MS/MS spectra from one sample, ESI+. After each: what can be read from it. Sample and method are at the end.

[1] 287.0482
{"mass_to_charge": [65.039,111.985,116.049,129.996,144.044], "rel": [2.2,15.9,12.0,31.3,100.0], "label": ["","C4H2NOS+","C8H6N+ (*c1c[nH]c2ccccc12)","C4H4NO2S+","C9H6NO+ (*C(=O)c1c[nH]c2ccccc12)"]}
Call: [M+H]+ of C14H10N2O3S, probably methyl 2-(1H-indole-3-carbonyl)-1,3-thiazole-4-carboxylate, COC(=O)c1csc(C(=O)c2c[nH]c3ccccc23)n1. Confidence 0.90.
Chance of each structure for C14H10N2O3S [M+H]+: 0.90 methyl 2-(1H-indole-3-carbonyl)-1,3-thiazole-4-carboxylate, COC(=O)c1csc(C(=O)c2c[nH]c3ccccc23)n1; 0.10 not listed

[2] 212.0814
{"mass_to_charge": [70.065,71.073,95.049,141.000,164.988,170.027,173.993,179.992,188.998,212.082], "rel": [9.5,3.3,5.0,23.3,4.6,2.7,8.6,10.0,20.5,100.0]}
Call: Composition C12H10N3O+; not identified further. A better scan would help confirm this.

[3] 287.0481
{"mass_to_charge": [111.985,116.049,129.996,144.044], "rel": [14.6,13.1,34.3,100.0], "label": ["C4H2NOS+","C8H6N+ (*c1c[nH]c2ccccc12)","C4H4NO2S+","C9H6NO+ (*C(=O)c1c[nH]c2ccccc12)"]}
Call: [M+H]+ of C14H10N2O3S, probably methyl 2-(1H-indole-3-carbonyl)-1,3-thiazole-4-carboxylate, COC(=O)c1csc(C(=O)c2c[nH]c3ccccc23)n1. Likely class: Indoles and derivatives. Confidence 0.90.
Chance of each structure for C14H10N2O3S [M+H]+: 0.90 methyl 2-(1H-indole-3-carbonyl)-1,3-thiazole-4-carboxylate, COC(=O)c1csc(C(=O)c2c[nH]c3ccccc23)n1; 0.10 not listed

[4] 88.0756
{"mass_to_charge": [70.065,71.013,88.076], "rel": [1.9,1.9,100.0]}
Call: Likely formula C4H9NO ([M+H]+, ion C4H10NO+).

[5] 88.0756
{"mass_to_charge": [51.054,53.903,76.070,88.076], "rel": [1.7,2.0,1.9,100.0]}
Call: Tentative composition C4H10NO+. A better scan would help confirm this.

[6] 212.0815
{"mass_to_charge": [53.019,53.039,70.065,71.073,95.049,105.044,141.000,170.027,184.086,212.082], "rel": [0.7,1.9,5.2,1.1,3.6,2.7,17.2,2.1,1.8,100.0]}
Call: Likely formula C12H9N3O ([M+H]+, ion C12H10N3O+).

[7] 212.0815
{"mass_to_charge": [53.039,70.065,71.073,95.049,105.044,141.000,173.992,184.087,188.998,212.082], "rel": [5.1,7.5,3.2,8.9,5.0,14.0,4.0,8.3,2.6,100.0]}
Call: Likely formula C12H9N3O ([M+H]+, ion C12H10N3O+).

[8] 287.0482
{"mass_to_charge": [111.985,116.049,129.996,144.012,144.044], "rel": [14.6,11.6,33.2,2.1,100.0], "label": ["C4H2NOS+","C8H6N+ (*c1c[nH]c2ccccc12)","C4H4NO2S+","","C9H6NO+ (*C(=O)c1c[nH]c2ccccc12)"]}
Call: [M+H]+ of C14H10N2O3S, probably methyl 2-(1H-indole-3-carbonyl)-1,3-thiazole-4-carboxylate, COC(=O)c1csc(C(=O)c2c[nH]c3ccccc23)n1. Confidence 0.90.
Chance of each structure for C14H10N2O3S [M+H]+: 0.90 methyl 2-(1H-indole-3-carbonyl)-1,3-thiazole-4-carboxylate, COC(=O)c1csc(C(=O)c2c[nH]c3ccccc23)n1; 0.10 not listed
